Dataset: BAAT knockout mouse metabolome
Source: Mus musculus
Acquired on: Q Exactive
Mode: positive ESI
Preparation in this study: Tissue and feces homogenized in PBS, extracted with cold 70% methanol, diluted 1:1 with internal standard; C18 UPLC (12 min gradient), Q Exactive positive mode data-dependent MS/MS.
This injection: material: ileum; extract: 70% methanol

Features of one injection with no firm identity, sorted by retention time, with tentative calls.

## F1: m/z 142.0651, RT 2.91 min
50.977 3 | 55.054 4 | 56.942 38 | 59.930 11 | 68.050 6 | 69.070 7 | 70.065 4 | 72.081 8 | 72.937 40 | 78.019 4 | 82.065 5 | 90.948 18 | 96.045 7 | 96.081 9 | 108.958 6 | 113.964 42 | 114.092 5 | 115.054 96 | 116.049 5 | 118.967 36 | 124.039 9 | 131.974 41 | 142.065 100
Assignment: The ion is C10H8N+. This scan alone may not settle the call.

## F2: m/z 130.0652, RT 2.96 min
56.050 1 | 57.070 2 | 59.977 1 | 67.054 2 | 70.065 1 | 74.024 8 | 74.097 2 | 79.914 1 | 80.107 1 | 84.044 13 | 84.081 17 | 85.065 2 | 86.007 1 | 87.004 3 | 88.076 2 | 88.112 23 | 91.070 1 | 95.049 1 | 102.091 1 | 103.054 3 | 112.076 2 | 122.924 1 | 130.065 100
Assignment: The ion is C9H8N+. Another ion of the same compound would help confirm this.

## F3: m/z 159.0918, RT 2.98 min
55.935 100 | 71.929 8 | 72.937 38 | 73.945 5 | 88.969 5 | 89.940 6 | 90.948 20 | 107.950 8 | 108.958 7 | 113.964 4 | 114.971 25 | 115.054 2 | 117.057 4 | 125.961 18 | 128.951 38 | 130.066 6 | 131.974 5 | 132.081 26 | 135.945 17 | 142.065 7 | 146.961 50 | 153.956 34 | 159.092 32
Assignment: Likely inorganic or metal-containing ion. (p = 0.80)

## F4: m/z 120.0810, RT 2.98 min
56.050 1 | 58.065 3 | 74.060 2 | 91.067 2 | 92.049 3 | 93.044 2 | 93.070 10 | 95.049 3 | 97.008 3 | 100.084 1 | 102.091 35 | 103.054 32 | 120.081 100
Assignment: The ion is C8H10N+. This scan alone may not settle the call. (p = 0.97).
Annotated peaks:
120.081: C8H10N+ (precursor)
103.054: C8H7+ (loss of NH3)
93.070: C7H9+ (loss of HCN)
92.049: C6H6N+ (loss of C2H4)

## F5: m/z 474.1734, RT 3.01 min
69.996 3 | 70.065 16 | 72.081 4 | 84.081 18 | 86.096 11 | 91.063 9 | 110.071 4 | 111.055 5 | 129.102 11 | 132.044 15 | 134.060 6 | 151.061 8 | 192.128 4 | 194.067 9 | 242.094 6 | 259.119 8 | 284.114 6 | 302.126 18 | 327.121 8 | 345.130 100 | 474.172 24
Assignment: [M+H]+ of C20H23N7O7; best candidate, uncertain: Folinic acid, Nc1nc(=O)c2c([nH]1)NCC(CNc1ccc(C(=O)NC(CCC(=O)O)C(=O)O)cc1)N2C=O. (p = 0.70).
Candidates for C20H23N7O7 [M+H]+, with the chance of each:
Folinic acid, Nc1nc(=O)c2c([nH]1)NCC(CNc1ccc(C(=O)NC(CCC(=O)O)C(=O)O)cc1)N2C=O (0.70)
something else (0.30)
Annotated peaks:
474.172: C20H24N7O7+ (precursor)
345.130: C15H17N6O4+ (loss of C5H7NO3)
327.121: C15H15N6O3+ (loss of C5H9NO4)
284.114: C14H14N5O2+ (loss of C6H10N2O5)
259.119: C13H15N4O2+
194.067: C7H8N5O2+
151.061: C6H7N4O+
134.060: C8H8NO+
132.044: C8H6NO+
129.102: C6H13N2O+
111.055: C5H7N2O+
86.096: C5H12N+
84.081: C5H10N+
72.081: C4H10N+
70.065: C4H8N+

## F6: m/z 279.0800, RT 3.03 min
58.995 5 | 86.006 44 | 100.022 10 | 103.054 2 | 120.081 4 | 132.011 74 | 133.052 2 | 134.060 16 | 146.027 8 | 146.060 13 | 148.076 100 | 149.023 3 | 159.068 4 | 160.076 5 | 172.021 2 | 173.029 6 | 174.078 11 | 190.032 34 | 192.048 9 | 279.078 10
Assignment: Likely O=C(O)C1CSC(Cc2c[nH]c3ccc(O)cc23)N1 (C13H14N2O3S, [M+H]+). (p = 0.71).
Candidates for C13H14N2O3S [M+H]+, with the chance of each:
O=C(O)C1CSC(Cc2c[nH]c3ccc(O)cc23)N1 (0.71)
something else (0.29)
Annotated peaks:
279.078: C13H15N2O3S+ (precursor)
192.048: C10H10NOS+ (loss of C3H5NO2)
190.032: C10H8NOS+ (loss of C3H7NO2)
174.078: C10H10N2O+•
160.076: C10H10NO+ (loss of C3H5NO2S)
148.076: C9H10NO+ from *Cc1c[nH]c2ccc(O)cc12
146.060: C9H8NO+ from *Cc1c[nH]c2ccc(O)cc12
146.027: C5H8NO2S+ from *CC1NC(C(=O)O)CS1
134.060: C8H8NO+ from *c1c[nH]c2ccc(O)cc12
132.011: C4H6NO2S+ from *C1NC(C(=O)O)CS1
100.022: C4H6NS+ (loss of C9H9NO3)
86.006: C3H4NS+ (loss of C10H11NO3)
58.995: C2H3S+

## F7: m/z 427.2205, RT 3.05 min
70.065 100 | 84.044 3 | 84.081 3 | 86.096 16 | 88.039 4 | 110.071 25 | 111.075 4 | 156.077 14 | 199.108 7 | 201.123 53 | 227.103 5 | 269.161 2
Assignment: Low-mass fragments fit 156.077 C6H10N3O2+, 110.071 C5H8N3+, 86.096 C5H12N+, 70.065 C4H8N+.

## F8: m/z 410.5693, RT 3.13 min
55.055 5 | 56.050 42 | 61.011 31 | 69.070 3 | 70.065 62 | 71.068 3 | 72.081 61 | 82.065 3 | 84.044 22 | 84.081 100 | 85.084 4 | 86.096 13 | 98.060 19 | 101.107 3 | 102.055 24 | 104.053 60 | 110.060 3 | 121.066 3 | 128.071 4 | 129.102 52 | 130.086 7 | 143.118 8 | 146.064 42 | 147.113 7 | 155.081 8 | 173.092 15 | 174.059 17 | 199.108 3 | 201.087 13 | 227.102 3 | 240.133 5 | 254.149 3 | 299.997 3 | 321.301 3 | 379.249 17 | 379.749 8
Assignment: Low-mass fragments fit 173.092 C7H13N2O3+, 155.081 C7H11N2O2+, 147.113 C6H15N2O2+, 143.118 C7H15N2O+, 130.086 C6H12NO2+, 129.102 C6H13N2O+, 102.055 C4H8NO2+, 98.060 C5H8NO+, 86.096 C5H12N+, 84.081 C5H10N+, 84.044 C4H6NO+, 72.081 C4H10N+, 70.065 C4H8N+, 56.050 C3H6N+, 55.055 C4H7+.

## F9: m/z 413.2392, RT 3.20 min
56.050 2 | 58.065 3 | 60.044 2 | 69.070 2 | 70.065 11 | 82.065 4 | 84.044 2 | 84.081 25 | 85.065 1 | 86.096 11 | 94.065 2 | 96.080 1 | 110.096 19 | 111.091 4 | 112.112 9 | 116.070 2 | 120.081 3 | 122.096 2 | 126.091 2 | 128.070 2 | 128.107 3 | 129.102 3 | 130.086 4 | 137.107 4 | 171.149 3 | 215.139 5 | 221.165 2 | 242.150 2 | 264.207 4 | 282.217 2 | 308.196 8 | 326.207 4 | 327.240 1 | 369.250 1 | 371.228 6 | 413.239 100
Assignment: Best ion formula, uncertain: C19H33N4O6+. (p = 0.50).
Annotated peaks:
413.239: C19H33N4O6+ (precursor)
371.228: C17H31N4O5+ (loss of C2H2O)
369.250: C18H33N4O4+ (loss of CO2)
326.207: C16H28N3O4+ (loss of C3H5NO2)
308.196: C16H26N3O3+ (loss of C3H7NO3)
282.217: C15H28N3O2+ (loss of C4H5NO4)
264.207: C15H26N3O+ (loss of C4H7NO5)
242.150: C11H20N3O3+ (loss of C8H13NO3)
221.165: C13H21N2O+ (loss of C6H12N2O5)
215.139: C10H19N2O3+ (loss of C9H14N2O3)
171.149: C9H19N2O+
137.107: C8H13N2+
130.086: C6H12NO2+
129.102: C6H13N2O+
128.107: C7H14NO+
128.070: C6H10NO2+
126.091: C7H12NO+
122.096: C8H12N+
120.081: C8H10N+
116.070: C5H10NO2+
112.112: C7H14N+
111.091: C6H11N2+
110.096: C7H12N+
96.080: C6H10N+
94.065: C6H8N+
86.096: C5H12N+
85.065: C5H9O+
84.081: C5H10N+
84.044: C4H6NO+
82.065: C5H8N+
70.065: C4H8N+
69.070: C5H9+
60.044: C2H6NO+
58.065: C3H8N+
56.050: C3H6N+

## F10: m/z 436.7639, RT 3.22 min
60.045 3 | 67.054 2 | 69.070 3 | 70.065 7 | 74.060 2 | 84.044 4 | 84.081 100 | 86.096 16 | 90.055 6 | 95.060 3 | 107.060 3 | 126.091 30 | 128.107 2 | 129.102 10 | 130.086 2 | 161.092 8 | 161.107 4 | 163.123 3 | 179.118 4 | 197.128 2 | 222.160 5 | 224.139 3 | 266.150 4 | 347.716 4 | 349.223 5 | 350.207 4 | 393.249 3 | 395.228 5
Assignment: Low-mass fragments fit 161.092 C6H13N2O3+, 129.102 C6H13N2O+, 126.091 C7H12NO+, 90.055 C3H8NO2+, 86.096 C5H12N+, 84.081 C5H10N+, 70.065 C4H8N+.

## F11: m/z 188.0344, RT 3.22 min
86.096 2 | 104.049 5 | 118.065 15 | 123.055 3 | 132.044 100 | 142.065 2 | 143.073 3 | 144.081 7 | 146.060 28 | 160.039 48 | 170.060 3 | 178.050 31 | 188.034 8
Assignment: Probably not a sample metabolite as such: calcium adduct ion, CaC4H10N3O3+. (p = 0.70)

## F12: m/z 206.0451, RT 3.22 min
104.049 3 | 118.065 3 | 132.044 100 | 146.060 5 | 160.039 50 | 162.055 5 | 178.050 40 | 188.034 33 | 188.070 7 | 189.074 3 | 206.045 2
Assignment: [M+H]+ of C10H7NO4; best candidate, uncertain: xanthurenic acid, O=C(O)c1cc(O)c2cccc(O)c2n1. (p = 0.64).
Candidates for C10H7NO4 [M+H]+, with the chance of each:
xanthurenic acid, O=C(O)c1cc(O)c2cccc(O)c2n1 (0.64)
something else (0.36)
Annotated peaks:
206.045: C10H8NO4+ (precursor)
188.034: C10H6NO3+ (loss of H2O)
178.050: C9H8NO3+ (loss of CO)
162.055: C9H8NO2+ (loss of CO2)
160.039: C9H6NO2+ (loss of CH2O2)
132.044: C8H6NO+ (loss of C2H2O3)

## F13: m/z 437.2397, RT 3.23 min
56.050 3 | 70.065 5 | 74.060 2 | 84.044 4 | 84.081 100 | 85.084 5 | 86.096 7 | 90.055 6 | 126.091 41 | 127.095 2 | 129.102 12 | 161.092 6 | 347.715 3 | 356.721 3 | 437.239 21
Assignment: Ranked ion formulas (unconfirmed): C21H33N4O6+ (86% of fragment height). Low-mass fragments fit 161.092 C6H13N2O3+, 129.102 C6H13N2O+, 126.091 C7H12NO+, 90.055 C3H8NO2+, 86.096 C5H12N+, 84.081 C5H10N+, 70.065 C4H8N+.

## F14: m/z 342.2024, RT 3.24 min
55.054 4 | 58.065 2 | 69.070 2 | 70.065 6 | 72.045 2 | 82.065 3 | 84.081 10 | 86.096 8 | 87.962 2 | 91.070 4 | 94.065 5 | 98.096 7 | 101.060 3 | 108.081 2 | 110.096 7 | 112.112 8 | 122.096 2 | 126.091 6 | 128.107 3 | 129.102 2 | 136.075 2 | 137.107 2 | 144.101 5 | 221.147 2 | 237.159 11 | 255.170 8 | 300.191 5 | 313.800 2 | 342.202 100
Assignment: C16H28N3O5+; most likely C16H27N3O5 as [M+H]+. No structure assigned. This scan alone may not settle the call. (p = 0.85).
Candidates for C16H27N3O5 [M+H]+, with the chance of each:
CCC(C)C(NC(=O)C1CC(O)CN1C(=O)C1CCCN1)C(=O)O (in silico) (0.07)
CC(C)CC(NC(=O)C1CC(O)CN1C(=O)C1CCCN1)C(=O)O (in silico) (0.04)
something else (0.89)
Annotated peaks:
342.202: C16H28N3O5+ (precursor)
300.191: C14H26N3O4+ (loss of C2H2O)
255.170: C13H23N2O3+ (loss of C3H5NO2)
237.159: C13H21N2O2+ (loss of C3H7NO3)
144.101: C7H14NO2+ (loss of C9H14N2O3)
137.107: C8H13N2+
136.075: C8H10NO+
129.102: C6H13N2O+
128.107: C7H14NO+
126.091: C7H12NO+
122.096: C8H12N+
112.112: C7H14N+
110.096: C7H12N+
108.081: C7H10N+
101.060: C5H9O2+
98.096: C6H12N+
94.065: C6H8N+
86.096: C5H12N+
84.081: C5H10N+
82.065: C5H8N+
72.045: C3H6NO+
70.065: C4H8N+
69.070: C5H9+
58.065: C3H8N+
55.054: C4H7+

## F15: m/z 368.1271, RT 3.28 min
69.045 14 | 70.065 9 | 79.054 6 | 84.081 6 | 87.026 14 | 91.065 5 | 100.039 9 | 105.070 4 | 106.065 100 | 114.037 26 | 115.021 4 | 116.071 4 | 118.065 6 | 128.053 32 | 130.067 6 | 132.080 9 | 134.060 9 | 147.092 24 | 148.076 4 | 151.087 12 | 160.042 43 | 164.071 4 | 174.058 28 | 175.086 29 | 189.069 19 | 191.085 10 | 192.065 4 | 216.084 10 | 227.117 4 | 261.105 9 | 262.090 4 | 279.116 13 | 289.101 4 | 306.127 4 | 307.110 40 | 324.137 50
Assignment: Tentatively CC1(C)SC(C(NC(=O)C(N)c2ccccc2)C(=O)O)NC1C(=O)O or a related isomer (C16H21N3O5S, [M+H]+). (p = 0.59).
Candidates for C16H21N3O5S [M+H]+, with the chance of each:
CC1(C)SC(C(NC(=O)C(N)c2ccccc2)C(=O)O)NC1C(=O)O (0.59)
something else (0.41)
Annotated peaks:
324.137: C15H22N3O3S+ (loss of CO2)
307.110: C15H19N2O3S+ (loss of CH3NO2)
279.116: C14H19N2O2S+ (loss of C2H3NO3)
261.105: C14H17N2OS+ (loss of C2H5NO4)
227.117: C14H15N2O+ (loss of C2H7NO4S)
216.084: C13H14NS+ (loss of C3H8N2O5)
175.086: C10H11N2O+ (loss of C6H11NO4S)
174.058: C7H12NO2S+ (loss of C9H10N2O3)
164.071: C9H10NO2+
160.042: C6H10NO2S+
151.087: C8H11N2O+
147.092: C9H11N2+
134.060: C8H8NO+
132.080: C9H10N+
130.067: C6H12NS+
128.053: C6H10NS+
118.065: C8H8N+
116.071: C5H10NO2+
114.037: C5H8NS+
106.065: C7H8N+
105.070: C8H9+
100.039: C4H6NO2+
87.026: C4H7S+
84.081: C5H10N+
79.054: C6H7+
70.065: C4H8N+
69.045: C3H5N2+

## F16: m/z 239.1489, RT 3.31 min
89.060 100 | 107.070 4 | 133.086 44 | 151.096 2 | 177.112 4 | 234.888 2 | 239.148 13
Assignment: Likely pentaethylene glycol, OCCOCCOCCOCCOCCO (C10H22O6, [M+H]+). (p = 0.90).
Candidates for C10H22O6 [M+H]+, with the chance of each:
pentaethylene glycol, OCCOCCOCCOCCOCCO (0.90)
something else (0.10)
Annotated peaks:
239.148: C10H23O6+ (precursor)
133.086: C6H13O3+ from *CCOCCOCCO
107.070: C4H11O3+ from *OCCOCCO
89.060: C4H9O2+ from *CCOCCO
